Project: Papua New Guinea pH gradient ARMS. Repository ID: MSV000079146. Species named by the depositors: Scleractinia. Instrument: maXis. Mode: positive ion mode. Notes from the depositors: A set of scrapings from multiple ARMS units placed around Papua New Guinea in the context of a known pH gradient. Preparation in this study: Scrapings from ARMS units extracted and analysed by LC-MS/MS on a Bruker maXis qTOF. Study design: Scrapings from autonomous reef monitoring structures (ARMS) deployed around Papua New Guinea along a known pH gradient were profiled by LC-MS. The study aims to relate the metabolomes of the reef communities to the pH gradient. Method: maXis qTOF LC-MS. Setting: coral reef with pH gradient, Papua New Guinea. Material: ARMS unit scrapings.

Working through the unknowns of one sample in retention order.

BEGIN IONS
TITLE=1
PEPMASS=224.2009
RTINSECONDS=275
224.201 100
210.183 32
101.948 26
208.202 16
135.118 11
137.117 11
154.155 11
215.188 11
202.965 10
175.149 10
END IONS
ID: Best ion formula, uncertain: C14H26NO+.

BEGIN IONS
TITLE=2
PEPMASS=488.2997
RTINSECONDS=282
488.298 100 precursor
470.286 12 C26H41NNaO5+ (H2O lost)
413.262 6 C24H38NaO4+ (C2H5NO2 lost)
471.290 3
319.246 3 C17H35O5+
414.268 3
412.283 3
337.247 3 C22H34NaO+
199.147 2
474.264 2
END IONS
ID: Tentatively glycocholic acid, CC(CCC(=O)NCC(=O)O)C1CCC2C3C(O)CC4CC(O)CCC4(C)C3CC(O)C12C or a related isomer (C26H43NO6, [M+Na]+). Likely class: Steroids and steroid derivatives.

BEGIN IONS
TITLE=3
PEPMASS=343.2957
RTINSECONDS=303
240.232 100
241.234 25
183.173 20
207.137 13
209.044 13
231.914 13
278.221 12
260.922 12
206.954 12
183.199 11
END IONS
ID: The ion is C19H39N2O3+.

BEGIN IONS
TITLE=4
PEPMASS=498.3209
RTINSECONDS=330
184.074 100
104.106 36 C5H14NO+
228.961 11
498.314 11 precursor
352.057 10
448.282 10 C22H43NO6P+ (CH6O2 lost)
124.993 9
258.111 8
105.106 8
167.105 8 C10H15O2+
END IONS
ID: Best ion formula, uncertain: C23H49NO8P+. A better scan would help confirm this.

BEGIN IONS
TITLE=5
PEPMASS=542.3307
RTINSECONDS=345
184.074 100
479.260 22
158.970 14 CH4O7P+
184.100 14
125.002 14
507.486 13
185.992 12
133.985 11
185.082 11 C9H13O4+
449.221 11
END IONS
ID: Best ion formula, uncertain: C28H49NO7P+. A better scan would help confirm this.

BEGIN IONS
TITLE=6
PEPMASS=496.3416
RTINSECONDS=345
324.326 100 C21H42NO+
342.329 29
325.332 23
123.116 16 C9H15+
306.315 14 C21H40N+
343.346 14
422.300 13 C21H45NO5P+ (C3H6O2 lost)
97.110 12
478.340 11
266.169 11
END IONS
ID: Best ion formula, uncertain: C24H51NO7P+. A better scan would help confirm this.

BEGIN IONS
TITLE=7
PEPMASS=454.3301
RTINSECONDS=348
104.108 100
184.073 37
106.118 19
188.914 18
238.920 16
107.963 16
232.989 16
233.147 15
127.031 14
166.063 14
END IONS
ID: A weak lead: LPC O-14:0, C22H48NO6P, [M+H]+.

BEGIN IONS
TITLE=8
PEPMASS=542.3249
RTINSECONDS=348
184.075 100 C12H10NO+
104.107 34 C5H14NO+
542.325 23 precursor
132.091 10
524.324 9
121.101 8 C9H13+
395.486 8
94.981 8
105.108 7
270.152 7
END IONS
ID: Probably LPC 20:5, C28H48NO7P, as [M+H]+.

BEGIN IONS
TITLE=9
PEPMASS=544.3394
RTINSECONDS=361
184.074 100
185.077 15
184.008 11
263.126 10 C15H19O4+
447.811 8
395.985 8
105.112 8
163.146 8 C12H19+
175.105 8
485.257 7
END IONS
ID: Best ion formula, uncertain: C28H51NO7P+. Likely class: Glycerophospholipids.

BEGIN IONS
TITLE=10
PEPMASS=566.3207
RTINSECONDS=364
507.247 100 C25H41NaO7P+ (C3H9N lost)
508.250 84
104.108 60 C5H14NO+
146.982 17
143.084 14
107.965 12
206.920 11
295.207 11 C21H27O+
464.226 11
564.113 11
END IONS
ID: A weak lead: LPC 20:4, C28H50NO7P, [M+Na]+.

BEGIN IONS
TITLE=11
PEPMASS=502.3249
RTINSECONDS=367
443.252 100 C21H41NaO6P+ (C3H9N lost)
104.107 50 C5H14NO+
444.255 36
204.118 14
105.108 12
321.249 12
207.095 12
333.103 11
451.964 11
158.959 11
END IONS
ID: A weak lead: LPC O-16:1, C24H50NO6P, [M+Na]+.

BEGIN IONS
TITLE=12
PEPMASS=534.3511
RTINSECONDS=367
475.281 100 C22H45NaO7P+ (C3H9N lost)
104.107 33 C5H14NO+
476.286 17
431.254 7 C20H41NaO6P+
105.116 6
105.102 6
466.292 6
194.938 5
531.367 5
184.073 5
END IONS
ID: Best ion formula, uncertain: C25H54NNaO7P+. Likely class: Glycerophospholipids.
Ranked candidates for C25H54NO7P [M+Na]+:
1-O-(2-methoxyhexadecyl)-glycerol-3-phosphocholine, CCCCCCCCCCCCCCC(COCC(O)COP(=O)([O-])OCC[N+](C)(C)C)OC, p=38%
none of these, p=62%

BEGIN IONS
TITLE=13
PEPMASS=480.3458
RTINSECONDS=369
104.107 100 C5H14NO+
184.074 84
125.000 41 C2H6O4P+
480.346 28 precursor
185.072 20
166.062 17 C5H13NO3P+
155.106 11 C9H15O2+
240.102 10
111.117 10 C8H15+
271.983 9
END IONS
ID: C24H51NO6P+; most likely C24H50NO6P as [M+H]+. No structure assigned. Likely class: Glycerophospholipids.

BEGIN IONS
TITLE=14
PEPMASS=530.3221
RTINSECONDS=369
471.246 100 C22H41NaO7P+ (C3H9N lost)
104.106 53 C5H14NO+
289.158 28
475.285 27 C24H44O7P+ (CH6NNa lost)
146.981 24 C2H5NaO4P+
472.247 19
133.100 15
370.880 14
191.026 13
326.275 12
END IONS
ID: A weak lead: LPC 17:1, C25H50NO7P, [M+Na]+.

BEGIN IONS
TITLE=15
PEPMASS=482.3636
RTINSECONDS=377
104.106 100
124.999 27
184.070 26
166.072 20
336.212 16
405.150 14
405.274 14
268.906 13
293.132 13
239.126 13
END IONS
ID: The ion is C24H53NO6P+. A better scan would help confirm this.

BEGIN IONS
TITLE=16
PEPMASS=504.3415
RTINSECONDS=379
445.269 100 C21H43NaO6P+ (C3H9N lost)
104.107 19 C5H14NO+
446.274 18
504.346 7 precursor
146.980 5
447.281 4
401.306 3
51.969 3
402.187 2
234.931 2
END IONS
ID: A weak lead: LPC O-16:0, C24H52NO6P, [M+Na]+.

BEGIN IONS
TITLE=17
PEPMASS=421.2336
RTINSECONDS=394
146.980 100 C2H5NaO4P+
321.145 66 C12H27NaO6P+
421.231 44 precursor
203.047 32
221.057 28
322.150 25
131.089 15
164.999 14
303.034 14
376.311 14
END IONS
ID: Tentatively Tri(butoxyethyl)phosphate, CCCCOCCOP(=O)(OCCOCCCC)OCCOCCCC (C18H39O7P, [M+Na]+). Likely class: Organic phosphoric acids and derivatives.
Ranked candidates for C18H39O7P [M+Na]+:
Tri(butoxyethyl)phosphate, CCCCOCCOP(=O)(OCCOCCCC)OCCOCCCC, p=67%
none of these, p=33%

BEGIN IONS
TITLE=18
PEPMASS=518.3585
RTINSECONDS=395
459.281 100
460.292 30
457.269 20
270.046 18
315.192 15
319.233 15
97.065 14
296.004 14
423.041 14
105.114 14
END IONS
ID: The ion is C25H54NNaO6P+. A better scan would help confirm this.

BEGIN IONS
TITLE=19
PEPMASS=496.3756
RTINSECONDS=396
104.106 100 C5H14NO+
184.074 48
496.380 23 precursor
124.999 12 C2H6O4P+
409.287 9
436.369 8
309.162 6
142.034 6
158.959 6
214.917 6
END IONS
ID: C25H55NO6P+; most likely C25H54NO6P as [M+H]+. No structure assigned. Likely class: Glycerophospholipids.

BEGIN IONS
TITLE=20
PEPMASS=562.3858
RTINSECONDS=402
503.315 100 C24H49NaO7P+ (C3H9N lost)
104.108 55 C5H14NO+
503.374 26
504.319 21
374.831 16
460.287 16
345.202 15 C14H34O7P+
559.358 15
505.258 15
268.936 14
END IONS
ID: C27H58NNaO7P+; most likely C27H58NO7P as [M+Na]+. No structure assigned. Likely class: Glycerophospholipids. This ion alone may not settle the call.

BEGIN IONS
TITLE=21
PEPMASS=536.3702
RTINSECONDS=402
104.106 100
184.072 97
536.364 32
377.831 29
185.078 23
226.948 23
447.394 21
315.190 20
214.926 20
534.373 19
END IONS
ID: A weak lead: LPC 19:1, C27H54NO7P, [M+H]+.

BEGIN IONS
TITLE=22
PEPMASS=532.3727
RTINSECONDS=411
473.300 100 C23H47NaO6P+ (C3H9N lost)
474.305 42
104.107 15 C5H14NO+
475.307 15
493.100 14
146.982 13
171.062 10
302.086 10
176.993 9
335.057 9
END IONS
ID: A weak lead: LPC O-18:0, C26H56NO6P, [M+Na]+.

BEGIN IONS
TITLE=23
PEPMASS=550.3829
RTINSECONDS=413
184.072 100 C5H15NO4P+
104.108 17 C5H14NO+
532.389 15
550.382 13 precursor
125.002 10
163.067 10
300.910 10
447.304 9 C27H44O3P+
195.204 9
262.935 9
END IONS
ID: Best ion formula, uncertain: C28H57NO7P+. Likely class: Glycerophospholipids.

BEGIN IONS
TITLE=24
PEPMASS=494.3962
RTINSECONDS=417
168.078 100 C5H15NO3P+
494.397 72 precursor
150.069 55
476.384 25 C26H55NO4P+ (H2O lost)
477.379 10
288.871 10
473.320 9
449.260 8
169.082 8
220.925 8
END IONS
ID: Best ion formula, uncertain: C26H57NO5P+. A better scan would help confirm this.

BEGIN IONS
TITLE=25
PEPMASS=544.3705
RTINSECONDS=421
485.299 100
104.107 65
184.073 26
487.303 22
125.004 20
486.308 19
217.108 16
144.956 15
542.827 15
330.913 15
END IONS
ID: A weak lead: LPC O-19:1, C27H56NO6P, [M+Na]+.

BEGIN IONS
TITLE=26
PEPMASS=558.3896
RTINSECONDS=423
499.315 100 C25H49NaO6P+ (C3H9N lost)
500.317 48
104.107 30 C5H14NO+
558.392 11 precursor
200.958 8
499.410 7
501.317 7
288.921 6
146.983 5
289.921 5
END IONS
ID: C28H58NNaO6P+; most likely C28H58NO6P as [M+Na]+. No structure assigned. Likely class: Glycerophospholipids.

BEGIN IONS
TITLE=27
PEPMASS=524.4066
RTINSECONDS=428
524.403 100 precursor
104.108 89 C5H14NO+
184.073 51 C5H15NO4P+
76.093 13
125.028 12
344.879 12
168.076 12 C5H15NO3P+
337.900 12
264.055 11
45.926 11
END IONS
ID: Best ion formula, uncertain: C27H59NO6P+.
Ranked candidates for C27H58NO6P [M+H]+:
Edelfosine, CCCCCCCCCCCCCCCCCCOCC(COP(=O)([O-])OCC[N+](C)(C)C)OC, p=46%
PC(O-1:0/O-18:0), CCCCCCCCCCCCCCCCCCOC(COC)COP(=O)([O-])OCC[N+](C)(C)C, p=4%
none of these, p=50%

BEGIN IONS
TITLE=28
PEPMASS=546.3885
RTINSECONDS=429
487.315 100 C24H49NaO6P+ (C3H9N lost)
104.106 32 C5H14NO+
509.094 18
489.319 17
485.295 16
488.320 15
461.725 11
146.981 11 C2H5NaO4P+
274.176 10
319.219 10
END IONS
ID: C27H58NNaO6P+; most likely C27H58NO6P as [M+Na]+. No structure assigned. Likely class: Glycerophospholipids.
Ranked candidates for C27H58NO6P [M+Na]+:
Edelfosine, CCCCCCCCCCCCCCCCCCOCC(COP(=O)([O-])OCC[N+](C)(C)C)OC, p=46%
PC(O-1:0/O-18:0), CCCCCCCCCCCCCCCCCCOC(COC)COP(=O)([O-])OCC[N+](C)(C)C, p=5%
none of these, p=49%

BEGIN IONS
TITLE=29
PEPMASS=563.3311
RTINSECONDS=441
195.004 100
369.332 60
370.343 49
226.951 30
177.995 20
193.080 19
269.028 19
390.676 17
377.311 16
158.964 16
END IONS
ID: Best ion formula, uncertain: C26H53NaO9P+. A better scan would help confirm this.

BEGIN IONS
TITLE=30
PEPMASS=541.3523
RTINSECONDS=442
369.337 100 C23H45O3+
370.341 31
369.869 14
111.114 13
141.167 13
247.066 12
137.136 12
155.012 12
439.339 12 C26H47O5+
485.323 11 C23H50O8P+ (C3H4O lost)
END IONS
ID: A weak lead: LPG 20:0, C26H53O9P, [M+H]+.
